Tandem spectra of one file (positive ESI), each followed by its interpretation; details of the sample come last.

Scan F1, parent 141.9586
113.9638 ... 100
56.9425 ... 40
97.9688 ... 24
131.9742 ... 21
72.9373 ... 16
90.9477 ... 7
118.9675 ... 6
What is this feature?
Reads as inorganic or metal-containing ion.

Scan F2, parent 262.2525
262.2526 ... 100 <precursor>
195.9957 ... 1
177.1518 ... 1 <C12H19N+•>
194.1180 ... 1
95.0857 ... 1 <C7H11+ (loss of C11H21N)>
178.1585 ... 1 <C12H20N+ (loss of C6H12)>
120.0807 ... 1 <C8H10N+ (loss of C10H22)>
Which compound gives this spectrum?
Best ion formula, uncertain: C18H32N+.
Possible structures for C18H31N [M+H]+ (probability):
N,4-dihexylaniline, CCCCCCNc1ccc(CCCCCC)cc1 0.11
not listed 0.89

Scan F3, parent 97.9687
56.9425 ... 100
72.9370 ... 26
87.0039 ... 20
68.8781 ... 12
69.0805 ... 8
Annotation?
Reads as inorganic or metal-containing ion.

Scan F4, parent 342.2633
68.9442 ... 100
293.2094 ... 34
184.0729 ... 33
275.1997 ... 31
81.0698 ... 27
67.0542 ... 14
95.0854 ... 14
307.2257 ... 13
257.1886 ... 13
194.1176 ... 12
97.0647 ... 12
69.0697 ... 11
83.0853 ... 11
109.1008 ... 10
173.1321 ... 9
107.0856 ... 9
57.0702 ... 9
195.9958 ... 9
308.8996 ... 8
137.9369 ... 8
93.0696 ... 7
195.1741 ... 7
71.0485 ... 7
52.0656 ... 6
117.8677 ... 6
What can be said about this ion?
Losses from the precursor: H2O + NH3 to 307.2257. By mass alone: 109.1008 C8H13+, 107.0856 C8H11+, 97.0647 C6H9O+, 95.0854 C7H11+, 93.0696 C7H9+, 83.0853 C6H11+, 81.0698 C6H9+, 69.0697 C5H9+, 67.0542 C5H7+, 57.0702 C4H9+.

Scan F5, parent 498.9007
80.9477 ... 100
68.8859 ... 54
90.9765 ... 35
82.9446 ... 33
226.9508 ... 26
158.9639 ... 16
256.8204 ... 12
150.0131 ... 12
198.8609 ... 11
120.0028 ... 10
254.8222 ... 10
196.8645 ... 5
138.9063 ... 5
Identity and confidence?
Reads as inorganic or metal-containing ion.

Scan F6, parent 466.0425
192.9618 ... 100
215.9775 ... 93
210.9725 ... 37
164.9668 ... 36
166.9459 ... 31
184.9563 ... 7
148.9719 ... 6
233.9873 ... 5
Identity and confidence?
Reads as inorganic or metal-containing ion.

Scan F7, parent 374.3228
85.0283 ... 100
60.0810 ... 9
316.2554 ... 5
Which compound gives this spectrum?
By mass alone: 85.0283 C4H5O2+, 60.0810 C3H10N+. Often a marker: 85.0283 (the acylcarnitine marker); isomers are possible.

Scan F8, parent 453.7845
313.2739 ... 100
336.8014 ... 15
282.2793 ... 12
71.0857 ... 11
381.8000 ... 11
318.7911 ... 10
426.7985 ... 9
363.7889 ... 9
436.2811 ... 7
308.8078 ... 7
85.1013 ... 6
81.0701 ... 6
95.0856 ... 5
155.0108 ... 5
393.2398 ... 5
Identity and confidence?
By mass alone: 95.0856 C7H11+, 85.1013 C6H13+, 81.0701 C6H9+, 71.0857 C5H11+.

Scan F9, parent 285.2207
285.2205 ... 100 <precursor>
194.1175 ... 45
267.2099 ... 45 <C20H27+ (loss of H2O)>
59.0313 ... 31
183.1165 ... 29 <C14H15+ (loss of C6H14O)>
131.0854 ... 26 <C10H11+ (loss of C10H18O)>
77.0416 ... 26
95.0855 ... 15 <C7H11+ (loss of C13H18O)>
93.0362 ... 15
75.0262 ... 13
195.9958 ... 13
61.0106 ... 13
159.0807 ... 12 <C11H11O+ (loss of C9H18)>
97.1012 ... 11 <C7H13+ (loss of C13H16O)>
81.0701 ... 10 <C6H9+>
141.0693 ... 9 <C11H9+ (loss of C9H20O)>
195.1752 ... 9 <C13H23O+ (loss of C7H6)>
109.1018 ... 9 <C8H13+ (loss of C12H16O)>
117.0696 ... 9 <C9H9+ (loss of C11H20O)>
195.1061 ... 9
57.0701 ... 8 <C4H9+>
201.1631 ... 8 <C15H21+ (loss of C5H8O)>
129.0697 ... 8 <C10H9+ (loss of C10H20O)>
173.1320 ... 8 <C13H17+ (loss of C7H12O)>
86.9286 ... 7
Identity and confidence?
Composition C20H29O+; not identified further.
Possible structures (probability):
Mibolerone, CC1CC2=CC(=O)CCC2C2CCC3(C)C(CCC3(C)O)C12 as [M+H-H2O]+ 0.16
CC1CCC2C3C(CCC12C)C1CCC(=O)C=C1C1CC13 as [M+H]+ 0.14
Dimethandrolone, CC1CC2(C)C(O)CCC2C2C(C)CC3=CC(=O)CCC3C12 as [M+H-H2O]+ 0.04
not listed 0.66

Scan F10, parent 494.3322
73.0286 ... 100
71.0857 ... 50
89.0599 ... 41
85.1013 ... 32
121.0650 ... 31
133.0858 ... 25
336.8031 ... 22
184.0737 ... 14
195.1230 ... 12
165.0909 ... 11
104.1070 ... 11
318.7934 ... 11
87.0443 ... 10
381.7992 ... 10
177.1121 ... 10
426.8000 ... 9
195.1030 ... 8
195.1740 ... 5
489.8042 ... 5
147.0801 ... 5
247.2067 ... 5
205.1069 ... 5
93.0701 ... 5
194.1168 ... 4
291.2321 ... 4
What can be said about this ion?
Tentative formulas, best first: C24H48NO9+ 0.63. Under C24H48NO9+: main product ions: 205.1069 C9H17O5+, 195.1740 C13H23O+, 195.1230 C8H19O5+, 194.1168 C11H16NO2+, 177.1121 C8H17O4+, 165.0909 C10H13O2+, 147.0801 C10H11O+, 133.0858 C6H13O3+, 121.0650 C8H9O+, 93.0701 C7H9+, 89.0599 C4H9O2+, 87.0443 C4H7O2+, 85.1013 C6H13+, 73.0286 C3H5O2+, 71.0857 C5H11+.

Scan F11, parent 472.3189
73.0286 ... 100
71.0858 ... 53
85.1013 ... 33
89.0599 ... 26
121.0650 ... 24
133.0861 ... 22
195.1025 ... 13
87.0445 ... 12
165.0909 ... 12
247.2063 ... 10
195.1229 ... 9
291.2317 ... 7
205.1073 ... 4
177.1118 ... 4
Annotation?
Tentative formulas, best first: C25H47NO5P+ 0.09. By mass alone: 133.0861 C6H13O3+, 121.0650 C8H9O+, 89.0599 C4H9O2+, 87.0445 C4H7O2+, 85.1013 C6H13+, 73.0286 C3H5O2+, 71.0858 C5H11+. Often a marker: 133.0861 (polyethylene glycol unit), 89.0599 (polyethylene glycol unit); isomers are possible.

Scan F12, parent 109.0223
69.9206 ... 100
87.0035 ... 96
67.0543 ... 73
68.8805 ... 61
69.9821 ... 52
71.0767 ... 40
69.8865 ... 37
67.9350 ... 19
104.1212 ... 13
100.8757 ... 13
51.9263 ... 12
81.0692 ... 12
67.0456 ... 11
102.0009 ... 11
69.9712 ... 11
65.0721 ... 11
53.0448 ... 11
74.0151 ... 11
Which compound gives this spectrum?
Unknown.

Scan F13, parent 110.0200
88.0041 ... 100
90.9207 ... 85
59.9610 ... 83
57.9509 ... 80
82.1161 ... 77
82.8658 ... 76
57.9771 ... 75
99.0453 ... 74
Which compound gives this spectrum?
Reads as inorganic or metal-containing ion.

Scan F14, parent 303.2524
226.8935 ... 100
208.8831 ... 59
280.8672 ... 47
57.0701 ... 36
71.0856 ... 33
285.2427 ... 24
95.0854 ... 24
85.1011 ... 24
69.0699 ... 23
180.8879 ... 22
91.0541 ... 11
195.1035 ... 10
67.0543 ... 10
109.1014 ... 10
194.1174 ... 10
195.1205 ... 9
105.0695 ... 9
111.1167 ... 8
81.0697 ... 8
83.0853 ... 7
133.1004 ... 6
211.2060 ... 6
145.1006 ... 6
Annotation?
Composition C17H35O4+; not identified further.

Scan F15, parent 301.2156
301.2160 ... 100 <precursor>
195.0868 ... 41
117.0701 ... 25 <C9H9+ (loss of C11H20O2)>
131.0855 ... 20 <C10H11+ (loss of C10H18O2)>
194.1181 ... 17
93.0697 ... 16 <C7H9+>
81.0700 ... 14 <C6H9+>
105.0699 ... 14 <C8H9+ (loss of C12H20O2)>
143.0852 ... 14 <C11H11+ (loss of C9H18O2)>
91.0543 ... 14 <C7H7+>
67.0544 ... 13 <C5H7+>
195.1035 ... 12
157.1005 ... 11 <C12H13+ (loss of C8H16O2)>
283.2084 ... 10
129.0698 ... 9 <C10H9+ (loss of C10H20O2)>
119.0854 ... 9 <C9H11+ (loss of C11H18O2)>
171.1164 ... 8 <C13H15+ (loss of C7H14O2)>
241.1923 ... 8
79.0540 ... 8 <C6H7+>
69.0700 ... 8 <C5H9+>
95.0856 ... 6 <C7H11+>
195.1748 ... 5 <C13H23O+ (loss of C7H6O)>
224.8990 ... 5
145.1019 ... 5 <C11H13+ (loss of C9H16O2)>
195.1204 ... 5
195.1377 ... 4 <C12H19O2+ (loss of C8H10)>
267.8956 ... 4
181.1006 ... 4
57.0703 ... 4 <C4H9+>
199.1117 ... 4 <C14H15O+ (loss of C6H14O)>
231.1388 ... 3 <C15H19O2+ (loss of C5H10)>
265.1964 ... 3
185.1327 ... 3 <C14H17+ (loss of C6H12O2)>
195.9967 ... 3
109.1011 ... 3 <C8H13+ (loss of C12H16O2)>
155.0854 ... 3 <C12H11+ (loss of C8H18O2)>
What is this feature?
Composition C20H29O2+; not identified further.

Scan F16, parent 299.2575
69.0698 ... 100 <C5H9+>
57.0701 ... 97 <C4H9+>
194.1176 ... 93
97.1012 ... 88 <C7H13+>
95.0854 ... 58 <C7H11+>
83.0855 ... 57 <C6H11+>
81.0698 ... 43 <C6H9+>
109.1012 ... 37 <C8H13+ (loss of C10H22O3)>
111.1169 ... 36 <C8H15+ (loss of C10H20O3)>
253.8794 ... 34
208.8836 ... 32
195.1050 ... 31
276.8974 ... 30
71.0858 ... 29 <C5H11+>
297.3342 ... 28
299.2540 ... 25
203.0900 ... 24
198.9562 ... 23
What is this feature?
Likely formula C18H34O3 ([M+H]+, ion C18H35O3+).
Possible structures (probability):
FA 18:1+1O, CCCCCCCCC1OC1CCCCCCCC(=O)O as [M+H]+ 0.23
8,9-dihydroxyoctadecanoic acid, CCCCCCCCCC(O)C(O)CCCCCCC(=O)O as [M+H-H2O]+ 0.05
not listed 0.72
